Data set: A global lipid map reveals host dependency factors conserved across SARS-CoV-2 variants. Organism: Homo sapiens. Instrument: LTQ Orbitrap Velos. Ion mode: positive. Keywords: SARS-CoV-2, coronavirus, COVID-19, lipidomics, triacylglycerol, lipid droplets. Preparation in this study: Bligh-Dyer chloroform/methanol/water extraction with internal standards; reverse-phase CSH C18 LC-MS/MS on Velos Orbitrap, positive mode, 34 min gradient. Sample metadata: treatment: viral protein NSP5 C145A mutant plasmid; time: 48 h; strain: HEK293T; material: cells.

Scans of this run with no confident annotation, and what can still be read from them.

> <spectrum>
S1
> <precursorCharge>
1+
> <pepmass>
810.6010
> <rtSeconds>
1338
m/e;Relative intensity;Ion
146.9827;999;C2H5NaO4P+
467.2561;54;C23H41NaO6P+
605.5543;446;C39H73O4+
627.5364;718;
751.5295;264;C41H77NaO8P+
810.6034;114;C44H86NNaO8P+ precursor
//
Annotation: Ion formula probably C44H86NNaO8P+. A better scan would help confirm this.

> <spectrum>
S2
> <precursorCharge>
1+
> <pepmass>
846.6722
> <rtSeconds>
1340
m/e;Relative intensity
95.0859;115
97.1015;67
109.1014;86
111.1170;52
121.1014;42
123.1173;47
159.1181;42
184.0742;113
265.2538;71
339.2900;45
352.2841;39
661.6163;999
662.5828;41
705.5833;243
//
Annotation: Fragments with one fitting formula: 111.1170 C8H15+, 109.1014 C8H13+, 97.1015 C7H13+, 95.0859 C7H11+. Formula: undetermined. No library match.

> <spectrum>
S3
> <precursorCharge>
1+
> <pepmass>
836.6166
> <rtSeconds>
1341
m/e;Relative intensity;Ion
146.9826;999;C2H5NaO4P+
184.0743;117;
467.2555;52;C23H41NaO6P+
631.5695;443;C41H75O4+
653.5512;773;
777.5441;241;C43H79NaO8P+
836.6185;105;C46H88NNaO8P+ precursor
//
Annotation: Likely formula C46H88NO8P ([M+Na]+, ion C46H88NNaO8P+). Likely class: Glycerophospholipids. A better scan would help confirm this.

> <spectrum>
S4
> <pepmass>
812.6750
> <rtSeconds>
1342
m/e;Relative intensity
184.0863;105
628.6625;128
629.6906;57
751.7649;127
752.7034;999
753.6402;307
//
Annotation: Ion formula probably C47H92N2O6P+. What was isolated is the M+1 isotope of that ion.

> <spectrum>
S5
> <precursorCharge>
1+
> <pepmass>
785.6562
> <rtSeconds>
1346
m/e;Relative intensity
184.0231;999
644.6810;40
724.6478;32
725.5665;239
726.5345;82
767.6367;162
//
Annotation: Ion formula probably C45H90N2O6P+. A better scan would help confirm this.

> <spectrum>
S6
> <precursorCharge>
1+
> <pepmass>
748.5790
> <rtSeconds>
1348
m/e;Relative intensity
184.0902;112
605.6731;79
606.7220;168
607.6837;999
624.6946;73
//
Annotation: Ion formula probably C41H81NO8P+. What was isolated is the M+2 isotope of that ion.

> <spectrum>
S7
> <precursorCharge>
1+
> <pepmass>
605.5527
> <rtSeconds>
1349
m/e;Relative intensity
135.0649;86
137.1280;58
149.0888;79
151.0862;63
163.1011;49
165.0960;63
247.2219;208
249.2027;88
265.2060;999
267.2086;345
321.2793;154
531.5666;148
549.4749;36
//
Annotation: Ion formula C39H73O4+; adduct and structure open. A better scan would help confirm this. Some main peaks are unassigned, so the spectrum may be mixed.

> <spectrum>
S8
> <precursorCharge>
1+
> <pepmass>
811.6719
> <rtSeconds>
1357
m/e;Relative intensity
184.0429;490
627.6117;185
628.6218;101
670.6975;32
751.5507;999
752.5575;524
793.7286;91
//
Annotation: Ion formula probably C47H92N2O6P+. A better scan would help confirm this. Some main peaks are unassigned, so the spectrum may be mixed.
